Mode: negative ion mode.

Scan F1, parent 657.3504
59.0138 : 0.31 C2H3O2-
71.0138 : 0.18 C3H3O2-
73.0294 : 0.08 C3H5O2-
83.0139 : 0.04
85.0293 : 0.09 C4H5O2-
89.0244 : 0.13 C3H5O3-
99.0088 : 0.03
101.0244 : 0.21 C4H5O3-
113.0246 : 0.10 C5H5O3-
119.0353 : 0.05 C4H7O4-
161.0459 : 0.04 C6H9O5-
499.2920 : 1.00 C26H43O9-
657.3585 : 0.05
Tentative composition C33H53O13-. Energy setting: 27.5.

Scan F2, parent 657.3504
59.0138 : 0.49 C2H3O2-
61.9883 : 0.03
71.0138 : 0.28 C3H3O2-
73.0295 : 0.09 C3H5O2-
83.0139 : 0.04
85.0294 : 0.13 C4H5O2-
89.0243 : 0.06 C3H5O3-
99.0088 : 0.03
101.0244 : 0.24 C4H5O3-
113.0243 : 0.13 C5H5O3-
159.0298 : 0.03
161.0455 : 0.12 C6H9O5-
499.2921 : 1.00 C26H43O9-
657.3532 : 0.15 precursor
Tentative composition C33H53O13-. Energy setting: 27.5.

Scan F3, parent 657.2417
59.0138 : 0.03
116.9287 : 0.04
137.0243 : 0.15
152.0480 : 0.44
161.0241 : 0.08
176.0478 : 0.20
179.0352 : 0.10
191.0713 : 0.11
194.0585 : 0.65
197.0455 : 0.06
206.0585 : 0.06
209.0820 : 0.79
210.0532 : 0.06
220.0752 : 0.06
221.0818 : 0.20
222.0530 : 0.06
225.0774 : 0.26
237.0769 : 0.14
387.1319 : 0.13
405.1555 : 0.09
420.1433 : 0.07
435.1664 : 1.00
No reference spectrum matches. Candidate ion formulas, none certain: C30H41O16-, score 0.41. Energy setting: 27.5.

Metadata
Source given for the study: Coptis chinensis
Mass spectrometer: Q Exactive
Title: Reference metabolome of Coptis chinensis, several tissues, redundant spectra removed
